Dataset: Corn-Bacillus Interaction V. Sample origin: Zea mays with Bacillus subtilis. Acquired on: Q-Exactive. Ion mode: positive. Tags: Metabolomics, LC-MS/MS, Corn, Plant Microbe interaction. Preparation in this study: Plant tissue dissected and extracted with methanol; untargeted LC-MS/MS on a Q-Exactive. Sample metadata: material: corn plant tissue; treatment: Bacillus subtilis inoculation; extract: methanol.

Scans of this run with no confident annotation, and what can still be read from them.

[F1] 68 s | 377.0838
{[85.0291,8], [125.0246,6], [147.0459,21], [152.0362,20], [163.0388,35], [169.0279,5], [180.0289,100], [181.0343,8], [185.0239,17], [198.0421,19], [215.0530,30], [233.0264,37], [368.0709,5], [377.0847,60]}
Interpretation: Best ion formula, uncertain: C16H18NaO9+.

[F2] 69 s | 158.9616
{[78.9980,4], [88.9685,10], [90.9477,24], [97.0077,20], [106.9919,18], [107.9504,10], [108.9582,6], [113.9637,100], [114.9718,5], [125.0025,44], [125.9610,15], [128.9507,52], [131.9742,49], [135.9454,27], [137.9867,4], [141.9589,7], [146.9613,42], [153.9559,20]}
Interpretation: Reads as inorganic or metal-containing ion. (p = 0.80)

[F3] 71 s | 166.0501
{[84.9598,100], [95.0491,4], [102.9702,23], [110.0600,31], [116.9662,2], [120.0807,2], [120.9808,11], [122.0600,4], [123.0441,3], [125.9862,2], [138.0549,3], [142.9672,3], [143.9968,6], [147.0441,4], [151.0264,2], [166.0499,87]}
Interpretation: Best ion formula, uncertain: C8H8NO3+. Possibly formed in the source. Some main peaks are unassigned, so the spectrum may be mixed.

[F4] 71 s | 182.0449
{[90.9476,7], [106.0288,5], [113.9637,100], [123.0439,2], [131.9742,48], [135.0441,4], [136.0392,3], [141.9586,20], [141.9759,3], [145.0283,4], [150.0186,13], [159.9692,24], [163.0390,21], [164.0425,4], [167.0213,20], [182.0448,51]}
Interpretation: Ion formula C8H8NO4+; adduct and structure open. A better scan would help confirm this. Some main peaks are unassigned, so the spectrum may be mixed.

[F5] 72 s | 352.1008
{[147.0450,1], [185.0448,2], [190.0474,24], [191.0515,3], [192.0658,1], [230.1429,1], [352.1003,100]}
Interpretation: Ion C14H19NNaO8+, likely [M+Na]+ of C14H19NO8; structure open. (p = 0.71).
Peak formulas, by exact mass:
- 185.0448 C8H9O5+
- 190.0474 C8H9NNaO3+
- 192.0658 C10H10NO3+
- 352.1003 C14H19NNaO8+ (precursor)
Structure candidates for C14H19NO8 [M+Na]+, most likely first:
- Lithospermoside, N#CC=C1C=CC(O)C(O)C1OC1OC(CO)C(O)C(O)C1O: 0.10
- something else: 0.90

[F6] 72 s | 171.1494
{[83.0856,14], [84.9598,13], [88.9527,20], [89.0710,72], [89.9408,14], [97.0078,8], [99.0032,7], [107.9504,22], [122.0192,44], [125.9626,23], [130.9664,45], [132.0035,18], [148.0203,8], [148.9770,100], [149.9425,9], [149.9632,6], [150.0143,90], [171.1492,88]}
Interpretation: Best ion formula, uncertain: C9H19N2O+. A better scan would help confirm this. Some main peaks are unassigned, so the spectrum may be mixed.

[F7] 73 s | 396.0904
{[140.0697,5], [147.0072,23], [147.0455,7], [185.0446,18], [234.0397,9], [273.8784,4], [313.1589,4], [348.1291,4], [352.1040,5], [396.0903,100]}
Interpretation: Best ion formula, uncertain: C15H19NNaO10+. A better scan would help confirm this. (p = 0.84).
Peak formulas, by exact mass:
- 140.0697 C7H10NO2+
- 185.0446 C8H9O5+
- 234.0397 C11H8NO5+
- 396.0903 C15H19NNaO10+ (precursor)
Structure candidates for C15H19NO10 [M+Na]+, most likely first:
- DIMBOA + O-Hex, COc1ccc2c(c1)OC(OC1OC(CO)C(O)C(O)C1O)C(=O)N2O: 0.19
- something else: 0.81

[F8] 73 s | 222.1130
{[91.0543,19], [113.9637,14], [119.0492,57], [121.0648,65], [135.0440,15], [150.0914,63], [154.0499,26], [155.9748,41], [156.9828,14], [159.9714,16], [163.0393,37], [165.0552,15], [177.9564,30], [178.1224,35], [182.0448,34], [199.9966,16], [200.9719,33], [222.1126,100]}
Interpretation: Ion C12H16NO3+, likely [M+H]+ of C12H15NO3; structure open. A better scan would help confirm this. (p = 0.84).
Peak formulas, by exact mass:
- 91.0543 C7H7+
- 119.0492 C8H7O+
- 121.0648 C8H9O+
- 135.0440 C8H7O2+
- 150.0914 C9H12NO+
- 154.0499 C7H8NO3+
- 163.0393 C9H7O3+
- 165.0552 C9H9O3+
- 178.1224 C11H16NO+
- 222.1126 C12H16NO3+ (precursor)

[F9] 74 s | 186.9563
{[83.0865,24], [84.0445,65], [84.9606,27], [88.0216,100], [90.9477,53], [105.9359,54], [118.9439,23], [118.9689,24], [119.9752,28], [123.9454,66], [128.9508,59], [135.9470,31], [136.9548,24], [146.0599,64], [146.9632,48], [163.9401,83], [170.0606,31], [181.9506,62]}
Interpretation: Reads as inorganic or metal-containing ion. (p = 0.80)

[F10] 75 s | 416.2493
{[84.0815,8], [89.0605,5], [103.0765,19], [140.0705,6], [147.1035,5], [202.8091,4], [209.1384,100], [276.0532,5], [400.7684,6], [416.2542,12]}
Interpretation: Best ion formula, uncertain: C17H38NO10+. The call may need more than this one scan. (p = 0.70).
Peak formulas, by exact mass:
- 89.0605 C4H9O2+
- 103.0765 C5H11O2+
- 209.1384 C9H21O5+

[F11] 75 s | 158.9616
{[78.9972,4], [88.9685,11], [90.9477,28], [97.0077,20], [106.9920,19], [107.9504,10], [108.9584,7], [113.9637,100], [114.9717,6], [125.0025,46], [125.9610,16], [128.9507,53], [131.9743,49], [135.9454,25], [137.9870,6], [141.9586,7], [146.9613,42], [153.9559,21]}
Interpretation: Reads as inorganic or metal-containing ion. (p = 0.80)

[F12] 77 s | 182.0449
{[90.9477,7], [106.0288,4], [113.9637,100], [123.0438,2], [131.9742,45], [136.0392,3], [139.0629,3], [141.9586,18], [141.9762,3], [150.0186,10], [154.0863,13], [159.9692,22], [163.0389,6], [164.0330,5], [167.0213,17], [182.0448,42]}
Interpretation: Ion formula C8H8NO4+; adduct and structure open. A better scan would help confirm this. Some main peaks are unassigned, so the spectrum may be mixed.

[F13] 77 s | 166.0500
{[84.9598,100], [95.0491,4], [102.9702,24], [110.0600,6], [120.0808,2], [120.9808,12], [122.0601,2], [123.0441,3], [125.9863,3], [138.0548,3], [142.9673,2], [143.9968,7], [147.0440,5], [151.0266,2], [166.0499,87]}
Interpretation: Best ion formula, uncertain: C8H8NO3+. Possibly formed in the source. Some main peaks are unassigned, so the spectrum may be mixed.

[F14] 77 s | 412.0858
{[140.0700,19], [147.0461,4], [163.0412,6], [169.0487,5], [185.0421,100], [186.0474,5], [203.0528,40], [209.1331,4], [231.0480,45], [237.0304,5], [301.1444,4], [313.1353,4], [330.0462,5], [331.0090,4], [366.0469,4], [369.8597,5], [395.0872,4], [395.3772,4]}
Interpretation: Ion C15H19NNaO11+, likely [M+Na]+ of C15H19NO11; structure open. Another ion of the same compound would help confirm this. (p = 0.76).
Peak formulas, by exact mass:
- 140.0700 C7H10NO2+
- 169.0487 C8H9O4+
- 185.0421 C6H10NaO5+
- 203.0528 C6H12NaO6+
- 231.0480 C7H12NaO7+
- 330.0462 C12H12NO10+

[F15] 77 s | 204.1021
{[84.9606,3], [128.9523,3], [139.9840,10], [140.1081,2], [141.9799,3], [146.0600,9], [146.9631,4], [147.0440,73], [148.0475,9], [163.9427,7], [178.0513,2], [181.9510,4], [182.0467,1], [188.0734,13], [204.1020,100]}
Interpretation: Ion C12H14NO2+, likely [M+H]+ of C12H13NO2; structure open. (p = 0.81).
Peak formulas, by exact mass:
- 146.0600 C9H8NO+
- 147.0440 C9H7O2+
- 204.1020 C12H14NO2+ (precursor)
Structure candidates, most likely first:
- N-cyclopropyl-3-(4-hydroxyphenyl)prop-2-enamide, O=C(C=Cc1ccc(O)cc1)NC1CC1 as [M+H]+: 0.46
- 3-(4-hydroxyphenyl)-N-prop-2-enylprop-2-enamide, C=CCNC(=O)C=Cc1ccc(O)cc1 as [M+H]+: 0.04
- 3-(4-hydroxyphenyl)-N-[(2R)-2-hydroxypropyl]prop-2-enamide, CC(O)CNC(=O)C=Cc1ccc(O)cc1 as [M+H-H2O]+: 0.04
- something else: 0.46
